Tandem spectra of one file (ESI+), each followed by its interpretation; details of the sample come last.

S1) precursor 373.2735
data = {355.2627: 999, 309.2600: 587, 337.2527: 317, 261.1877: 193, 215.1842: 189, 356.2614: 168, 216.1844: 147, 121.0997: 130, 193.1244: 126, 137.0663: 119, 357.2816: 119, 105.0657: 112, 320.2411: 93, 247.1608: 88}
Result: Ion formula C24H37O3+; adduct and structure open. RT 337 s.

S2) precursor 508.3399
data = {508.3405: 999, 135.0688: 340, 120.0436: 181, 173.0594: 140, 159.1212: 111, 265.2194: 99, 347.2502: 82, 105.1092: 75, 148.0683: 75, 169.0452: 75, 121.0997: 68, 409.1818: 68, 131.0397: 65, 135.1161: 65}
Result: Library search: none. No confident formula. Low-mass fragments fit 135.1161 C10H15+. RT 349 s.

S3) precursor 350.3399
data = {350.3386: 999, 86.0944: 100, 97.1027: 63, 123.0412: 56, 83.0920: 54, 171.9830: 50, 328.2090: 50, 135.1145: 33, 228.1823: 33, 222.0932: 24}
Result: Tentative composition C23H44NO+. This scan alone may not settle the call. RT 498 s.

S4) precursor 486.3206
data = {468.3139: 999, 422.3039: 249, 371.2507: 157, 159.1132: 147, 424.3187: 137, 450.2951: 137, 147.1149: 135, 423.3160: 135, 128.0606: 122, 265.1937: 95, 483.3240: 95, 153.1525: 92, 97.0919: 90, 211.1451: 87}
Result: Tentative composition C29H44NO5+. RT 312 s.

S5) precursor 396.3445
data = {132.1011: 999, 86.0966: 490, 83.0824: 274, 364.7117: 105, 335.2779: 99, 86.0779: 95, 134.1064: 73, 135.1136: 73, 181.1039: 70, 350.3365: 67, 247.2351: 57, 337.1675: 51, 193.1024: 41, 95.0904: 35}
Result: Tentatively the lipid FA 18:1 amide of leucine (C24H45NO3, [M+H]+). This scan alone may not settle the call. RT 419 s.
Assigned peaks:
132.1011 C6H14NO2+
86.0966 C5H12N+

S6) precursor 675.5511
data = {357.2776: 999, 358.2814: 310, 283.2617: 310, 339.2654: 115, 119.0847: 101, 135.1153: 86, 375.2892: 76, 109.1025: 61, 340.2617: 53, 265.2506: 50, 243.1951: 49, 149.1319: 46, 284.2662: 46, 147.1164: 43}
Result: C42H75O6+; most likely C42H74O6 as [M+H]+. No structure assigned. Class: Steroids and steroid derivatives. RT 511 s.
Ranked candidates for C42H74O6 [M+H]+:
CCCCCCC(O)CCCCCCCCCCC(=O)OC1CCC2(C)C(CCC3C2CC(O)C2(C)C(C(C)CCC(=O)O)CCC32)C1 (in silico): 0.08
CCCCCCC(O)CCCCCCCCCCC(=O)OC1CCC2(C)C(C1)CC(O)C1C2CCC2(C)C(C(C)CCC(=O)O)CCC12 (in silico): 0.06
other: 0.86
Assigned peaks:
375.2892 C24H39O3+
357.2776 C24H37O2+
339.2654 C24H35O+
283.2617 C18H35O2+
265.2506 C18H33O+
243.1951 C14H27O3+
149.1319 C11H17+
147.1164 C11H15+
135.1153 C10H15+
119.0847 C9H11+

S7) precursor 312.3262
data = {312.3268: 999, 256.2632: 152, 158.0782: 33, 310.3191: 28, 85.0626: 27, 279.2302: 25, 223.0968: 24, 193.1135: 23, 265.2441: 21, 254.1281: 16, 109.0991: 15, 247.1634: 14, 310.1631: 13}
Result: Tentative composition C20H42NO+. RT 440 s.

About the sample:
Organism or sample type: Homo sapiens
MS platform: maXis
Run details: method: reverse phase C18, ESI positive, maXis II; material: feces; clinical group: healthy; extract: methanol-water (1:1)
Study: twin study
Repository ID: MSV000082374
